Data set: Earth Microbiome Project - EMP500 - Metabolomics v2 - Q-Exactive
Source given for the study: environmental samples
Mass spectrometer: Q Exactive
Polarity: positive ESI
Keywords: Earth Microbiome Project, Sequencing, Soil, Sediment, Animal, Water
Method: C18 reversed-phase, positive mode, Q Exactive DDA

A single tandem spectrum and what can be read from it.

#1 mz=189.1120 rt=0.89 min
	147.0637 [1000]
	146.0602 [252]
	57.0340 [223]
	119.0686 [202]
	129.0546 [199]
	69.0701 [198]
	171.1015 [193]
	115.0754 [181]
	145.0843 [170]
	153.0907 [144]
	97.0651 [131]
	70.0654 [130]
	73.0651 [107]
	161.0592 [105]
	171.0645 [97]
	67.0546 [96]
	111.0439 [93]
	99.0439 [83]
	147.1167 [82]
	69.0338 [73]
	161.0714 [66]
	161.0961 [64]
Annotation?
Neutral losses: H2O to 171.1015, 2 H2O to 153.0907. By mass alone: 171.1015 C9H15O3+, 129.0546 C6H9O3+, 115.0754 C6H11O2+, 99.0439 C5H7O2+, 97.0651 C6H9O+, 73.0651 C4H9O+, 70.0654 C4H8N+, 69.0701 C5H9+, 69.0338 C4H5O+, 67.0546 C5H7+, 57.0340 C3H5O+.
